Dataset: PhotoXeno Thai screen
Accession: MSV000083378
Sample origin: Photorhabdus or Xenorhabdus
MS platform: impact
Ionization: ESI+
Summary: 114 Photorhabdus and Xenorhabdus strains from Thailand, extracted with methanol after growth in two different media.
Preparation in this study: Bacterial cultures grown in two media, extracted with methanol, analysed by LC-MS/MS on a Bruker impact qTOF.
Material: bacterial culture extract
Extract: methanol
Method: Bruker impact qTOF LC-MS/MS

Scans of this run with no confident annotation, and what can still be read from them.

{"Title": 1, "Precursor": 594.3204, "RtSec": 240, "MZ": [127.086,155.081,156.084,183.149,184.153,211.145,213.087,224.140,230.114,231.117,240.170,252.134,253.137,268.166,337.223,338.226,365.218,366.221,440.251,462.271,577.297,594.324], "h": [77,826,50,469,52,46,43,37,672,67,167,389,46,39,922,136,640,110,33,36,42,1000], "annotation": ["C6H11N2O+","C7H11N2O2+","","C10H19N2O+","","","","","","","","","","","","","","","","","C27H41N6O8+","precursor"]}
ID: Tentatively CCC(C)C(NC(=O)C1CCCN1C(=O)CNC(=O)C1CCCN1)C(=O)N1CCCC1C(=O)NC(CC(N)=O)C(=O)O or a related isomer (C27H43N7O8, [M+H]+). (p = 0.69).
Possible structures for C27H43N7O8 [M+H]+ (probability): 69% CCC(C)C(NC(=O)C1CCCN1C(=O)CNC(=O)C1CCCN1)C(=O)N1CCCC1C(=O)NC(CC(N)=O)C(=O)O; 4% CC(C)CC(NC(=O)C1CCCN1C(=O)CNC(=O)C1CCCN1)C(=O)N1CCCC1C(=O)NC(CC(N)=O)C(=O)O (in silico); 27% not listed

{"Title": 2, "Precursor": 314.2036, "RtSec": 240, "MZ": [95.085,98.095,102.053,103.053,110.070,112.111,113.114,116.069,118.085,120.080,129.102,136.074,141.138,152.070,155.117,156.121,169.133,183.150,197.127,201.123,202.127,265.156], "h": [31,394,34,34,40,743,71,31,63,72,45,28,193,27,1000,94,308,49,163,883,78,25], "annotation": ["","C6H12N+","","","","C7H14N+","","","C5H12NO2+","","C6H13N2O+","","C8H17N2+","","C8H15N2O+","","C9H17N2O+","C10H19N2O+","C10H17N2O2+","C9H17N2O3+","",""]}
ID: Likely formula C15H27N3O4 ([M+H]+, ion C15H28N3O4+). Likely class: Carboxylic acids and derivatives. (p = 0.71)

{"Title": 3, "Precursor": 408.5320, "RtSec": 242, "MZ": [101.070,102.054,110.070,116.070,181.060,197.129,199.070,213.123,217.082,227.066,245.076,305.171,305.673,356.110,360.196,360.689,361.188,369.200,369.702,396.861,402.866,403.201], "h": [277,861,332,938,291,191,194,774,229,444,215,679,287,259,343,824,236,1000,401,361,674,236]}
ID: By mass alone: 116.070 C5H10NO2+, 102.054 C4H8NO2+, 101.070 C4H9N2O+. No formula scored well. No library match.

{"Title": 4, "Precursor": 514.2836, "RtSec": 243, "MZ": [102.054,116.070,127.086,132.101,155.081,159.077,169.134,171.149,187.072,197.128,199.144,213.123,214.126,243.134,256.129,284.124,285.125,318.166,383.193,415.218,416.222,514.287], "h": [82,141,84,79,374,69,208,149,153,277,191,1000,208,167,106,542,74,62,127,548,124,609], "annotation": ["C4H8NO2+","C5H10NO2+","C6H11N2O+","C6H14NO2+","C7H11N2O2+","C6H11N2O3+","C9H17N2O+","C9H19N2O+","C7H11N2O4+","C10H17N2O2+","C10H19N2O2+","C10H17N2O3+","","","","C12H18N3O5+","","","","C18H31N4O7+","","precursor"]}
ID: Likely formula C23H39N5O8 ([M+H]+, ion C23H40N5O8+). (p = 0.76)

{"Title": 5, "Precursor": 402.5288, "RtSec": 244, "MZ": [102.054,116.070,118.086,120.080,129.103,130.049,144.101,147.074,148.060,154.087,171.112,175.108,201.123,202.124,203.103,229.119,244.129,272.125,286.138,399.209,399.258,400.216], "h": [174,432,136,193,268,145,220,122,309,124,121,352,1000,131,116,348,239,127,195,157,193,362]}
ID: By mass alone: 154.087 C8H12NO2+, 147.074 C5H11N2O3+, 118.086 C5H12NO2+, 116.070 C5H10NO2+, 102.054 C4H8NO2+. No formula scored well. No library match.

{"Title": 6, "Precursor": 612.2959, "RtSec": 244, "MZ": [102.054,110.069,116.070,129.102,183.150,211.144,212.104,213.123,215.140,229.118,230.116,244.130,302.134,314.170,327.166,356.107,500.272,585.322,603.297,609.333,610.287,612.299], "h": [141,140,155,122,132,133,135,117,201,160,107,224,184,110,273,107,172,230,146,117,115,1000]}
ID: By mass alone: 116.070 C5H10NO2+, 102.054 C4H8NO2+. No formula scored well. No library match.

{"Title": 7, "Precursor": 510.3250, "RtSec": 247, "MZ": [116.070,155.081,169.133,171.149,187.071,197.128,199.144,213.123,214.126,243.133,284.124,298.212,312.192,383.194,415.219], "h": [99,67,46,126,25,79,191,1000,99,31,110,29,38,24,120], "annotation": ["C5H10NO2+","C7H11N2O2+","C9H17N2O+","C9H19N2O+","","C10H17N2O2+","C10H19N2O2+","C10H17N2O3+","","","C12H18N3O5+","","","",""]}
ID: Likely CC(C)C(N)C(=O)NC(C(=O)NC(C(=O)N1CCCC1C(=O)N1CCCC1C(=O)O)C(C)C)C(C)C or a close isomer (C25H43N5O6, [M+H]+). Likely class: Polypeptides. (p = 0.72).
Possible structures for C25H43N5O6 [M+H]+ (probability): 72% CC(C)C(N)C(=O)NC(C(=O)NC(C(=O)N1CCCC1C(=O)N1CCCC1C(=O)O)C(C)C)C(C)C; 28% not listed

{"Title": 8, "Precursor": 627.3666, "RtSec": 248, "MZ": [102.054,173.129,183.150,197.129,199.071,201.123,211.145,216.098,217.118,227.066,229.118,244.093,312.192,314.075,318.166,329.181,330.186,411.260,427.159,529.298,530.301,627.370], "h": [122,593,117,202,200,440,144,323,280,165,164,470,164,224,146,1000,168,245,177,479,119,210], "annotation": ["C4H8NO2+","C8H17N2O2+","C10H19N2O+","C10H17N2O2+","","C9H17N2O3+","","C8H14N3O4+","","","","","","","","","","","C16H23N6O8+","","","precursor"]}
ID: Tentatively CCC(C)C(NC(=O)C1CCCN1C(=O)C(N)C(C)C)C(=O)NC(C(=O)N1CCCC1C(=O)NC(C(=O)O)C(C)O)C(C)O or a related isomer (C29H50N6O9, [M+H]+). Likely class: Polypeptides. (p = 0.52).
Possible structures for C29H50N6O9 [M+H]+ (probability): 29% CCC(C)C(NC(=O)C1CCCN1C(=O)C(N)C(C)C)C(=O)NC(C(=O)N1CCCC1C(=O)NC(C(=O)O)C(C)O)C(C)O; 5% CC(C)CC(NC(=O)C1CCCN1C(=O)C(N)C(C)C)C(=O)NC(C(=O)N1CCCC1C(=O)NC(C(=O)O)C(C)O)C(C)O (in silico); 66% not listed
